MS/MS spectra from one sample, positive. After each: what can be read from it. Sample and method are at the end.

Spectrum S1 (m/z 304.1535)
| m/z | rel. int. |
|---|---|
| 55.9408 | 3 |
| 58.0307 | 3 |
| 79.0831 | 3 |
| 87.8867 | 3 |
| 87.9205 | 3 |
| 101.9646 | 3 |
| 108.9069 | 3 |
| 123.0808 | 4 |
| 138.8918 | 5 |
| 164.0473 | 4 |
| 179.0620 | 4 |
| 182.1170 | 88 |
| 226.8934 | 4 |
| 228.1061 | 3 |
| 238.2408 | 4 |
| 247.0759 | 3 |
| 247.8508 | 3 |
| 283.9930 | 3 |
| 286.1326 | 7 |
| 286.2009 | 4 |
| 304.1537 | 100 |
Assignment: Tentatively Cocaine, COC(=O)C1C(OC(=O)c2ccccc2)CC2CCC1N2C or a related isomer (C17H21NO4, [M+H]+). Class: Benzene and substituted derivatives. (p = 0.60). Eluted at 37 s.
Peaks:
123.0808 = C8H11O+
182.1170 = C10H16NO2+
304.1537 = C17H22NO4+ precursor
Ranked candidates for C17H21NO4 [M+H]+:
Cocaine, COC(=O)C1C(OC(=O)c2ccccc2)CC2CCC1N2C: 39%
CCOC(=O)C1C2CCC(CC1OC(=O)c1ccccc1)N2: 3%
none of these: 58%

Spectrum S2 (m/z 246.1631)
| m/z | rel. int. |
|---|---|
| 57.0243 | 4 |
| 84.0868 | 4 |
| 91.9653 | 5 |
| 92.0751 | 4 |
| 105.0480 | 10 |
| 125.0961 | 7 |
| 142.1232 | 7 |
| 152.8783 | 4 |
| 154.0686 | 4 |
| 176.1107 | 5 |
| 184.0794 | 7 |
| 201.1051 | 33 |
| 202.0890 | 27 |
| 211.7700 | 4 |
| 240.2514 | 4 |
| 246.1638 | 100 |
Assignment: Precursor loses C2H7N to 201.1051. Low-mass fragments fit 125.0961 C8H13O+. Eluted at 184 s.

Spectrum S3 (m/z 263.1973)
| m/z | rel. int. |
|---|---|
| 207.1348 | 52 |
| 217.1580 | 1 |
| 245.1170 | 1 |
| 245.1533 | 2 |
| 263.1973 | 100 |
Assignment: Candidate ion formulas, none certain: C15H26F3+ (53% of fragment height). Precursor loses C4H8 to 207.1348. Eluted at 326 s.

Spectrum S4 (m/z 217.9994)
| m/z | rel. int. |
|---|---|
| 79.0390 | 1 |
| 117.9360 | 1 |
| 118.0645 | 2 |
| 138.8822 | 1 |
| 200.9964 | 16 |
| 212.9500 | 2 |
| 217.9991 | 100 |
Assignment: No confident match or formula. Eluted at 423 s.

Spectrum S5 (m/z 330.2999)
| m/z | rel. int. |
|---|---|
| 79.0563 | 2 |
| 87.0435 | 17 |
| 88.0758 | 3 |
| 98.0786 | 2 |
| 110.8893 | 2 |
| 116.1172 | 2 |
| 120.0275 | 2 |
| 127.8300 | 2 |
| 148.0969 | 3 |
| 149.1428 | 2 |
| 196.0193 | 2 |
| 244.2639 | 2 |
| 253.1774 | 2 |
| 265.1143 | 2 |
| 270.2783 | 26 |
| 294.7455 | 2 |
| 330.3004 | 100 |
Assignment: Candidate ion formulas, none certain: C19H40NO3+ (39% of fragment height). Top candidate: [M+H]+ of C19H39NO3. Assuming C19H40NO3+: fragments: 270.2783 C17H36NO+, 148.0969 C6H14NO3+, 88.0758 C4H10NO+, 87.0435 C4H7O2+. Precursor loses C2H4O2 to 270.2783. Eluted at 492 s.

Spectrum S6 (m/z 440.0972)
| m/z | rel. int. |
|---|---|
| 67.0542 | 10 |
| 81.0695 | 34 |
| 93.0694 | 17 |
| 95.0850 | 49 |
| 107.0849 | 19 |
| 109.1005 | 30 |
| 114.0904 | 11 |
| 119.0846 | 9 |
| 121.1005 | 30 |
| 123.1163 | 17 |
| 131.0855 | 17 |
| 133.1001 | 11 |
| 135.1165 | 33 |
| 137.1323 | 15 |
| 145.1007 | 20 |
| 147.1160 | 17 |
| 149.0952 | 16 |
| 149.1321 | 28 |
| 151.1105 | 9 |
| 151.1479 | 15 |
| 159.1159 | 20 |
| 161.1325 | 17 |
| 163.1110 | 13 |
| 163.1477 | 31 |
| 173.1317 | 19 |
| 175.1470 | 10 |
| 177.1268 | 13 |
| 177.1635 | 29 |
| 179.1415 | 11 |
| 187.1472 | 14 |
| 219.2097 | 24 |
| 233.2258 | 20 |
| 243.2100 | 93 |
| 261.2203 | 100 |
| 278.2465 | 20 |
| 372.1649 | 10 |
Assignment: Low-mass fragments fit 173.1317 C13H17+, 163.1477 C12H19+, 163.1110 C11H15O+, 159.1159 C12H15+, 151.1479 C11H19+, 149.1321 C11H17+, 149.0952 C10H13O+, 147.1160 C11H15+, 145.1007 C11H13+, 137.1323 C10H17+, 135.1165 C10H15+, 131.0855 C10H11+, 123.1163 C9H15+, 121.1005 C9H13+, 109.1005 C8H13+, 107.0849 C8H11+, 95.0850 C7H11+, 93.0694 C7H9+, 81.0695 C6H9+, 67.0542 C5H7+. Eluted at 617 s.

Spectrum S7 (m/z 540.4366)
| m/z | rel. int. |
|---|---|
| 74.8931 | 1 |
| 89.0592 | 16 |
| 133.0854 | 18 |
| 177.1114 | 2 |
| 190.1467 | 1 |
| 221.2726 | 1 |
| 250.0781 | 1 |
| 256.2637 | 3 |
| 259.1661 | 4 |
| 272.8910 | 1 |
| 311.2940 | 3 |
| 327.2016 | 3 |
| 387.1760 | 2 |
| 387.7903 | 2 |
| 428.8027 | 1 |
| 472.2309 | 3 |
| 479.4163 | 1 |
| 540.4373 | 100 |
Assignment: Low-mass fragments fit 133.0854 C6H13O3+, 89.0592 C4H9O2+. Often a marker: 133.0854 (polyethylene glycol unit), 89.0592 (polyethylene glycol unit); isomers are possible. Eluted at 694 s.

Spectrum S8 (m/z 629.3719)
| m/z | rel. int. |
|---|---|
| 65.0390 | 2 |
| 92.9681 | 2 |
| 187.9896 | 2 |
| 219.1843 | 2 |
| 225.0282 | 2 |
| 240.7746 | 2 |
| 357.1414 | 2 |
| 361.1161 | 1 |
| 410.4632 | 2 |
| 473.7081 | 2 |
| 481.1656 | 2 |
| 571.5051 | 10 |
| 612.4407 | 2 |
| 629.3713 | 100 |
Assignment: Tentative composition C38H55NaO4P+. Another ion of the same compound would help confirm this. Eluted at 765 s.

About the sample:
Acquired on: LTQ Orbitrap Elite
Material: sea spray aerosol on filter
Run type: standard
Dataset: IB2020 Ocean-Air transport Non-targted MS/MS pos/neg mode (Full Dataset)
